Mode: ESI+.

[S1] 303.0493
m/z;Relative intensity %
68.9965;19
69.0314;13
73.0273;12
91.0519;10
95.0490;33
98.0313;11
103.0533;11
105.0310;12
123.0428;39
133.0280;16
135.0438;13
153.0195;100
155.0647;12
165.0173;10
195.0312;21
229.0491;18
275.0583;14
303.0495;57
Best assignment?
The ion is C15H11O7+. Observed at 2.5 min.

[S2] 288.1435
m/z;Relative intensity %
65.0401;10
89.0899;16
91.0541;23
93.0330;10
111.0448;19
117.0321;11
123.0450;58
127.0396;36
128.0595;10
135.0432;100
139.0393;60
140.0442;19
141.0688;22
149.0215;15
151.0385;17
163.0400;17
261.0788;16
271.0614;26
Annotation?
Ion formula probably C13H22NO6+. Confidence 0.67. Observed at 5.2 min.
Fragment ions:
151.0385: C8H7O3+
141.0688: C11H9+
139.0393: C7H7O3+
135.0432: C8H7O2+
127.0396: C6H7O3+
111.0448: C6H7O2+
93.0330: C6H5O+
91.0541: C7H7+

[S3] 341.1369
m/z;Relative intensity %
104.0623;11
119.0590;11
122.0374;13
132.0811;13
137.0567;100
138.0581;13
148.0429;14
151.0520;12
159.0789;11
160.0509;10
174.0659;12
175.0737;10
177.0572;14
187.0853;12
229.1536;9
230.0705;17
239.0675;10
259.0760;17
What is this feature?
Fragments with one fitting formula: 132.0811 C9H10N+. Observed at 6.1 min.

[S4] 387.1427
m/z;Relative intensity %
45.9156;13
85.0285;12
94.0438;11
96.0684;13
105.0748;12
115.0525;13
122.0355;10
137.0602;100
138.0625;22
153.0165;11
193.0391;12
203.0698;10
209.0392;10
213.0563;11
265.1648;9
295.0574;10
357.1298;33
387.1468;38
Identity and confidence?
The ion is C21H23O7+. This scan alone may not settle the call. Observed at 6.8 min.

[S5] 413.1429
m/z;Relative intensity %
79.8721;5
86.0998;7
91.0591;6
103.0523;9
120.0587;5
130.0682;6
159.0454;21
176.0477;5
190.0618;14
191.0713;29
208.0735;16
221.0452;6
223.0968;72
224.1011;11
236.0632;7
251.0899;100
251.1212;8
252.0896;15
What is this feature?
C19H25O10+; most likely C19H24O10 as [M+H]+. No structure assigned. Confidence 0.84. Observed at 7.1 min.
Fragment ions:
251.0899: C13H15O5+
223.0968: C12H15O4+
221.0452: C11H9O5+
208.0735: C11H12O4+•
190.0618: C11H10O3+•

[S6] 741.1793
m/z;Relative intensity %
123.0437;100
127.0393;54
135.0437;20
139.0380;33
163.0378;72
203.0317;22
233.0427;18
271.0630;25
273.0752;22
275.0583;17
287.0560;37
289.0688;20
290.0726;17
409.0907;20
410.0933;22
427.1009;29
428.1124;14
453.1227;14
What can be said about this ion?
Likely cinchonain IIa, O=C1CC(c2ccc(O)c(O)c2)c2c(cc(O)c3c2OC(c2ccc(O)c(O)c2)C(O)C3c2c(O)cc(O)c3c2OC(c2ccc(O)c(O)c2)C(O)C3)O1 (C39H32O15, [M+H]+). Confidence 0.72. Observed at 7.4 min.
Fragment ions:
427.1009: C22H19O9+
409.0907: C22H17O8+
289.0688: C15H13O6+ (*c1c(O)cc(O)c2c1OC(c1ccc(O)c(O)c1)C(O)C2)
287.0560: C15H11O6+
273.0752: C15H13O5+
233.0427: C12H9O5+
163.0378: C9H7O3+
139.0380: C7H7O3+
135.0437: C8H7O2+
127.0393: C6H7O3+
123.0437: C7H7O2+
Chance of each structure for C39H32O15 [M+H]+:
cinchonain IIa, O=C1CC(c2ccc(O)c(O)c2)c2c(cc(O)c3c2OC(c2ccc(O)c(O)c2)C(O)C3c2c(O)cc(O)c3c2OC(c2ccc(O)c(O)c2)C(O)C3)O1: 0.72
none of these: 0.28

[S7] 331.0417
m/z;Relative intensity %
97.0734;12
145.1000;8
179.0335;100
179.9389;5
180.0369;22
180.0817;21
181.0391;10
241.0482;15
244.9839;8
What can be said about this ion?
C16H11O8+; most likely C16H10O8 as [M+H]+. No structure assigned. This scan alone may not settle the call. Confidence 0.89. Observed at 7.7 min.
Fragment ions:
241.0482: C14H9O4+ loss of C2H2O4
179.0335: C9H7O4+

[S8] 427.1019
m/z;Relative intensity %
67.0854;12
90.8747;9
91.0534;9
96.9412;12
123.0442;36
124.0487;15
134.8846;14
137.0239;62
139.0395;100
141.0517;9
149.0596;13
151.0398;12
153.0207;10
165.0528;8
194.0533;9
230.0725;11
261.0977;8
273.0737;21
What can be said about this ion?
Fragments with one fitting formula: 139.0395 C7H7O3+, 123.0442 C7H7O2+, 91.0534 C7H7+. Observed at 7.7 min.

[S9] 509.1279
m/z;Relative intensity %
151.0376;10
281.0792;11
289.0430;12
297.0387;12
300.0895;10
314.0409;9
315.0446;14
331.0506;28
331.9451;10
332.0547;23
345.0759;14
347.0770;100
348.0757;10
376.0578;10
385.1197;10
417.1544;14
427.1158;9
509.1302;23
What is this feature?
C23H25O13+; most likely C23H24O13 as [M+H]+. No structure assigned. Confidence 0.83. Observed at 8.4 min.
Fragment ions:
509.1302: precursor
376.0578: C21H12O7+•
347.0770: C17H15O8+
345.0759: C21H13O5+
331.0506: C9H15O13+
297.0387: C16H9O6+
281.0792: C17H13O4+

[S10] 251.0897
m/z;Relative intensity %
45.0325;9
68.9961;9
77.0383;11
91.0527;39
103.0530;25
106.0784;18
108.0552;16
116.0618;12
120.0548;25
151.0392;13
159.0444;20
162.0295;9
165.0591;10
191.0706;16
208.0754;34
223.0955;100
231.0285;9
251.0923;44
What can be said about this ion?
Ion formula probably C13H15O5+. Confidence 0.86. Observed at 9.2 min.
Fragment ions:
251.0923: precursor
223.0955: C12H15O4+ loss of CO
191.0706: C11H11O3+ loss of C2H4O2
159.0444: C10H7O2+ loss of C3H8O3
151.0392: C8H7O3+
116.0618: C9H8+•
106.0784: C8H10+•
103.0530: C8H7+
77.0383: C6H5+
68.9961: C3HO2+
45.0325: C2H5O+

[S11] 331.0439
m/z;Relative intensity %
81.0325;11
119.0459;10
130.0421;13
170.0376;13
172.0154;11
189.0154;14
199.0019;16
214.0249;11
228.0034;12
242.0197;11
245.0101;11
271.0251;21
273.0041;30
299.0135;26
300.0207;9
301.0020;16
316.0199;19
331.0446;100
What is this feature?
Ion formula probably C16H11O8+. Observed at 10.3 min.

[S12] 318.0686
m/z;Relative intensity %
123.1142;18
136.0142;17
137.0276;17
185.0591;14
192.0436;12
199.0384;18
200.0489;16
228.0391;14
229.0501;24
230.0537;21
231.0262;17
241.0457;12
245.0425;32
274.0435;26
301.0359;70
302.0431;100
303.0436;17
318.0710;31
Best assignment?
Ion formula probably C16H13O7+. What was isolated is the M+1 isotope of that ion. Observed at 10.4 min.

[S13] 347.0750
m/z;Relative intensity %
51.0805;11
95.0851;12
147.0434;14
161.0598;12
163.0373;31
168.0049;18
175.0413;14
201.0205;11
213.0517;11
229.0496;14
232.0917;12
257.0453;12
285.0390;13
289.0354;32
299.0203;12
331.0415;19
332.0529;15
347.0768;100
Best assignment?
C17H15O8+; most likely C17H14O8 as [M+H]+. No structure assigned. Observed at 10.6 min.

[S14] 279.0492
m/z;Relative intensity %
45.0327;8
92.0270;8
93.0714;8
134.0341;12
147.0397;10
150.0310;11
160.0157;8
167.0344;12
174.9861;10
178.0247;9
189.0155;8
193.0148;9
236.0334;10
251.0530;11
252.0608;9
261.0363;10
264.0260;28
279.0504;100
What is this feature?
Ion formula probably C13H11O7+. Observed at 11.0 min.

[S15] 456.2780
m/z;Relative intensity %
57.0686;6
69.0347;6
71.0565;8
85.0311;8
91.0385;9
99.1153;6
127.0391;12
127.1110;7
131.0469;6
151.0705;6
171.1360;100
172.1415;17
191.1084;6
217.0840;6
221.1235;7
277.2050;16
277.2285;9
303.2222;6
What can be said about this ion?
Fragments with one fitting formula: 127.0391 C6H7O3+, 91.0385 C3H7O3+. Observed at 11.6 min.

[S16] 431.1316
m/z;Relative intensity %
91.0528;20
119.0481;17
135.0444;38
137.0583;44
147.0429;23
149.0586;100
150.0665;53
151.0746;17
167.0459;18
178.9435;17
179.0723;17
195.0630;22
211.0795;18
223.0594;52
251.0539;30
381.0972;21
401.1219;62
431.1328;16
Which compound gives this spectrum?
Ion formula probably C22H23O9+. Confidence 0.75. Observed at 12.0 min.
Fragment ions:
431.1328: precursor
401.1219: C21H21O8+ loss of CH2O
381.0972: C21H17O7+ loss of CH6O2
251.0539: C12H11O6+
223.0594: C11H11O5+
211.0795: C7H15O7+
151.0746: C9H11O2+
150.0665: C9H10O2+•
149.0586: C9H9O2+
147.0429: C9H7O2+
135.0444: C8H7O2+
119.0481: C8H7O+

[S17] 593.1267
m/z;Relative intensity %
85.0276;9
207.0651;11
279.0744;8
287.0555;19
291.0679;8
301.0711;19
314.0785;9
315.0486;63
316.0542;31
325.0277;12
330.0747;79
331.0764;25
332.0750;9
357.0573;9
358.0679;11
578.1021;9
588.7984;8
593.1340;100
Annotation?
Fragments with one fitting formula: 85.0276 C4H5O2+. Observed at 12.4 min.

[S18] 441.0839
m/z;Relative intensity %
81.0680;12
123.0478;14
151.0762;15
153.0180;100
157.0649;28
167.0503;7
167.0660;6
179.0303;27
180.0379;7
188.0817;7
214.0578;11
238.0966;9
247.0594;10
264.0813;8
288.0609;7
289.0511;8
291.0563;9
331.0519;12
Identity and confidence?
Tentative formulas, best first: C20H17N4O6S+ 0.11. Observed at 12.6 min.

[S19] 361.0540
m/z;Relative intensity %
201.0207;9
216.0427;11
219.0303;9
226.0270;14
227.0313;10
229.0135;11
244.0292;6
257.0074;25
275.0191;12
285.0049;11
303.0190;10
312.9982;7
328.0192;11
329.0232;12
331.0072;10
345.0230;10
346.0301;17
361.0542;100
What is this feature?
Ion formula probably C17H13O9+. Observed at 13.0 min.

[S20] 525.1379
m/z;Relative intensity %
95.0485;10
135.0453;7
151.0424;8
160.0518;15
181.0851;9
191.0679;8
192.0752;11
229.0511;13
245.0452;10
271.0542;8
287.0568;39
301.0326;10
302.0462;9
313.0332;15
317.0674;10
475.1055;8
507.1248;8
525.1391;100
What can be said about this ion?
Tentative formulas, best first: C26H20F3N4O5+ 0.22; C22H23F2N4O9+ 0.18; C25H22FN4O8+ 0.17. Observed at 13.7 min.

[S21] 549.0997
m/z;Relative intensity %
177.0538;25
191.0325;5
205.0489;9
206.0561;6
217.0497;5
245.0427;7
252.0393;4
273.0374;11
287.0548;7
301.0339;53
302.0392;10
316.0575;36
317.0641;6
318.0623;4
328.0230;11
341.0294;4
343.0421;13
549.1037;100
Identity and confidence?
Ion formula probably C28H21O12+. Confidence 0.53. Observed at 16.4 min.
Fragment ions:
549.1037: precursor
343.0421: C17H11O8+
341.0294: C17H9O8+
317.0641: C16H13O7+
316.0575: C16H12O7+•
301.0339: C15H9O7+
287.0548: C15H11O6+
273.0374: C14H9O6+
245.0427: C13H9O5+
217.0497: C12H9O4+
206.0561: C11H10O4+•
205.0489: C11H9O4+
191.0325: C10H7O4+
177.0538: C10H9O3+

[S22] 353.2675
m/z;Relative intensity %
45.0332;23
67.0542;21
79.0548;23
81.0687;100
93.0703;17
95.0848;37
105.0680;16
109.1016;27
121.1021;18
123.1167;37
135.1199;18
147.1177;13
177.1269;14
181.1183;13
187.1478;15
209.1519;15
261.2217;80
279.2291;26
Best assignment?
Ion formula probably C21H37O4+. Confidence 0.89. Observed at 17.8 min.
Fragment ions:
261.2217: C18H29O+ loss of C3H8O3
209.1519: C13H21O2+
187.1478: C14H19+
177.1269: C12H17O+
123.1167: C9H15+
109.1016: C8H13+
95.0848: C7H11+
93.0703: C7H9+
81.0687: C6H9+
79.0548: C6H7+
67.0542: C5H7+
45.0332: C2H5O+

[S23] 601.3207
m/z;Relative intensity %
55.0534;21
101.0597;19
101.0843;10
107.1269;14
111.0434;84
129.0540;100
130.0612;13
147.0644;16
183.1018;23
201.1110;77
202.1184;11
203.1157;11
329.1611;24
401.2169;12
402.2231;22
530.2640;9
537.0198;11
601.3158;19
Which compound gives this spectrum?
Likely (AA-BD)3 cyclic, O=C1CCCCC(=O)OCCCCOC(=O)CCCCC(=O)OCCCCOC(=O)CCCCC(=O)OCCCCO1 (C30H48O12, [M+H]+). Confidence 0.75. Observed at 19.0 min.
Fragment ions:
601.3158: precursor
402.2231: C20H34O8+•
401.2169: C20H33O8+
201.1110: C10H17O4+
183.1018: C10H15O3+
147.0644: C6H11O4+
129.0540: C6H9O3+
111.0434: C6H7O2+
101.0597: C5H9O2+
55.0534: C4H7+
Chance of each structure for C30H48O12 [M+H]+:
(AA-BD)3 cyclic, O=C1CCCCC(=O)OCCCCOC(=O)CCCCC(=O)OCCCCOC(=O)CCCCC(=O)OCCCCO1: 0.75
none of these: 0.25

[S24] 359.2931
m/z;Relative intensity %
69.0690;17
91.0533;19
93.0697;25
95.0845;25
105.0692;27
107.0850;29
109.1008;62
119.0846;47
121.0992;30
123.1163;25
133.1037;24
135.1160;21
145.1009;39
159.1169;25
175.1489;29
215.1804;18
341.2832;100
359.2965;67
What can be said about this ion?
Precursor loses H2O to 341.2832. Tentative formulas, best first: C24H39O2+ 0.95. Under C24H39O2+: peaks explained: 341.2832 C24H37O+, 159.1169 C12H15+, 145.1009 C11H13+, 135.1160 C10H15+, 123.1163 C9H15+, 119.0846 C9H11+, 109.1008 C8H13+, 107.0850 C8H11+, 105.0692 C8H9+, 95.0845 C7H11+, 93.0697 C7H9+, 91.0533 C7H7+, 69.0690 C5H9+. Observed at 22.1 min.

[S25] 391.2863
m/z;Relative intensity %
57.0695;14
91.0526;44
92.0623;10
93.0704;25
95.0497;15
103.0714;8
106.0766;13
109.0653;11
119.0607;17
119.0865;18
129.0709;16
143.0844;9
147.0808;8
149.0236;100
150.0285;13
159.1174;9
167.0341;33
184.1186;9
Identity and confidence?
Fragments with one fitting formula: 159.1174 C12H15+, 143.0844 C11H11+, 109.0653 C7H9O+, 95.0497 C6H7O+, 93.0704 C7H9+, 57.0695 C4H9+. Observed at 22.6 min.

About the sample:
Organism: Nepenthes x ventrata
Mass spectrometer: Bruker Daltonics maXis series
This injection: material: leaf blade; method: concentrated injection, positive mode; treatment: fed Drosophila melanogaster; extract: polar (methanol buffer); time: 72 h
Dataset: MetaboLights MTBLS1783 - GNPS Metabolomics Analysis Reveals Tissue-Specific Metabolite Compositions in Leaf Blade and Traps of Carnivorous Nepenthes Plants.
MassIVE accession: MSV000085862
